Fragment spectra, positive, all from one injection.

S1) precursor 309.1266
**major (40-100%)** 128.0532 [C6H10NS+ (C9H11NO3 lost)], 174.0588 [C7H12NO2S+ (C8H9NO lost)]
**moderate (10-40%)** 91.0542 [C7H7+ benzyl/tropylium], 100.0398 [C4H6NO2+], 130.0473, 136.0765 [C8H10NO+ (C7H11NO2S lost)], 146.0645, 177.1022 [C10H13N2O+ (C5H8O2S lost)], 263.1230
**minor (0-10%)** 87.0264 [C4H7S+], 102.0346 [C7H4N+], 129.0542, 130.0678 [C6H12NS+ (C9H9NO3 lost)], 147.0272 [C9H7S+ (C6H14N2O3 lost)], 162.0898 [C10H12NO+ (C5H9NO2S lost)], 164.0516 [C9H10NS+ (C6H11NO3 lost)], 176.0524 [C10H10NS+ (C5H11NO3 lost)], 309.1230 [C15H21N2O3S+ precursor]
Call: [M+H]+ of C15H20N2O3S, probably benzylpenilloic acid, CC1(C)SC(CNC(=O)Cc2ccccc2)NC1C(=O)O. Class: Carboxylic acids and derivatives. Elutes at 3.7 min.
Structure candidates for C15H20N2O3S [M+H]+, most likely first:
- benzylpenilloic acid, CC1(C)SC(CNC(=O)Cc2ccccc2)NC1C(=O)O, p=75%
- none of these, p=25%

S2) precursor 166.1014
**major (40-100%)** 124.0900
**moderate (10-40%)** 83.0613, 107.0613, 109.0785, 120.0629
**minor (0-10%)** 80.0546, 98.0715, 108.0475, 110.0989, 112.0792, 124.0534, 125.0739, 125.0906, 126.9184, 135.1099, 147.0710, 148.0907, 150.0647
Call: Neutral losses: C2H2O to 124.0900. Elutes at 10.2 min.

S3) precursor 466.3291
**major (40-100%)** 294.3156 [C20H40N+ (C3H9O6P lost)]
**moderate (10-40%)** 83.0903, 98.9832 [H4O4P+], 149.0963 [C10H13O+], 154.1653, 295.3184, 312.3233 [C20H42NO+ (C3H7O5P lost)], 322.2052, 331.9217, 345.2374, 346.2463, 379.3190, 392.2924 [C20H43NO4P+ (C3H6O2 lost)], 408.2220, 448.3153 [C23H47NO5P+ (H2O lost)], 449.3198, 464.3025, 466.3231 [C23H49NO6P+ precursor]
Call: A weak lead: LPE O-18:1, C23H48NO6P, [M+H]+. Elutes at 7.5 min.

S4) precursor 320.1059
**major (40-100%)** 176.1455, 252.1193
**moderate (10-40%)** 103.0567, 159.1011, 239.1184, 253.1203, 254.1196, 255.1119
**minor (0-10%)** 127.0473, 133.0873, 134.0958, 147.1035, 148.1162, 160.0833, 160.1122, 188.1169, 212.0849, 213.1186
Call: Small ions: 160.1122 C11H14N+, 134.0958 C9H12N+. Elutes at 10.7 min.

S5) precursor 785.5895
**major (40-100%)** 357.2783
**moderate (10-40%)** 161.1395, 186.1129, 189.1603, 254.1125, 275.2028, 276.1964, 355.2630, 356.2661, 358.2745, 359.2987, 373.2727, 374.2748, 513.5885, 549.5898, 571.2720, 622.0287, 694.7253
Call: Ion formula C48H81O8+; adduct and structure open. A better scan would help confirm this. Some main peaks are unassigned, so the spectrum may be mixed. Elutes at 6.3 min.

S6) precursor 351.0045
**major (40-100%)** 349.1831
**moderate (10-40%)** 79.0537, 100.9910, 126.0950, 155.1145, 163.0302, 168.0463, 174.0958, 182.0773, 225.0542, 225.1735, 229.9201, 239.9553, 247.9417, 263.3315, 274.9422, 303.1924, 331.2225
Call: Small ions: 79.0537 C6H7+. Elutes at 3.0 min.

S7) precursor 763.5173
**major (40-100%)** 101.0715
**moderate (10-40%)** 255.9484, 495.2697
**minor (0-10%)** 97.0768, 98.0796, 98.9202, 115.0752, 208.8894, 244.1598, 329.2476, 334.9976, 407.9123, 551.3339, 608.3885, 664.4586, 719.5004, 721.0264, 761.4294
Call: Small ions: 101.0715 C4H9N2O+, 97.0768 C5H9N2+. Elutes at 9.8 min.

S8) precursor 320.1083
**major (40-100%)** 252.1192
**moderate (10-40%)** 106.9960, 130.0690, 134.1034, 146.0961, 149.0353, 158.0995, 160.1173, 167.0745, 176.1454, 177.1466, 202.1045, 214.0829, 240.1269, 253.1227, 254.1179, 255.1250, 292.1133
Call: Neutral losses: CO to 292.1133. Small ions: 146.0961 C10H12N+. Elutes at 10.2 min.

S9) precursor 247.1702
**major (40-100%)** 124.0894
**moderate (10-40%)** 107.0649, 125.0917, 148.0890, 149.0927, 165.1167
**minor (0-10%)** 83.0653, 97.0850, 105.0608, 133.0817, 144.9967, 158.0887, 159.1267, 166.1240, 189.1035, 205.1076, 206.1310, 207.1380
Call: Ion formula probably C16H23O2+. Elutes at 10.0 min.

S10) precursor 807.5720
**major (40-100%)** 415.2806
**moderate (10-40%)** 357.2751, 405.7253, 412.2467, 413.2636 [C24H38NaO4+], 414.2711, 416.2823, 417.2974, 431.2782, 449.2552 [C25H37O7+], 570.3976, 622.0131, 628.2266, 641.2194, 686.2510, 697.0219
**minor (0-10%)** 186.0720, 602.9182
Call: Ion formula probably C48H80NaO8+. Elutes at 5.7 min.

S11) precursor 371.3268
**major (40-100%)** 268.2632 [C17H34NO+ (C4H9NO2 lost)]
**moderate (10-40%)** 159.1118 [C7H15N2O2+], 269.2672
**minor (0-10%)** 95.0860 [C7H11+], 103.0070, 104.9675, 105.0722, 121.0278 [C7H5O2+], 145.0984, 147.1161 [C11H15+], 185.1438, 211.2048 [C14H27O+ (C7H16N2O2 lost)], 230.9653, 311.9475, 313.9401, 324.7777, 355.2628, 356.2679
Call: Ion formula probably C21H43N2O3+. Elutes at 6.0 min.

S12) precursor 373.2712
**major (40-100%)** 145.0985, 355.2616 [C24H35O2+ (H2O lost)]
**moderate (10-40%)** 105.0695 [C8H9+], 107.0863 [C8H11+], 121.1009 [C9H13+], 133.0997 [C10H13+], 159.1171 [C12H15+], 171.1171 [C13H15+], 187.1497, 199.1456, 201.1644 [C15H21+ (C9H16O3 lost)], 213.1647 [C16H21+ (C8H16O3 lost)], 225.1646 [C17H21+ (C7H16O3 lost)], 243.9404, 247.9344, 254.9276, 268.2650, 337.2503 [C24H33O+ (2 H2O lost)]
Call: Ion formula probably C24H37O3+. Elutes at 6.1 min.

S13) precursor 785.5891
**major (40-100%)** 357.2772 [C24H37O2+]
**moderate (10-40%)** 161.0739, 358.2822
**minor (0-10%)** 161.1369, 169.1253, 180.1082, 207.1109, 215.1910, 222.1598, 254.1093, 257.1863, 355.2578, 411.8353, 426.4923, 512.7012, 646.0922, 700.7961, 706.8772
Call: Ion formula probably C48H81O8+. Elutes at 5.7 min.

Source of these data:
The study covers: Homo sapiens, Rattus norvegicus
Acquired on: maXis
Preparation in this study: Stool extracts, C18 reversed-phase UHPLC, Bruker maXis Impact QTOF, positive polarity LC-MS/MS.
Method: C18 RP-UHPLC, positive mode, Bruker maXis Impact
Material: stool
Dataset: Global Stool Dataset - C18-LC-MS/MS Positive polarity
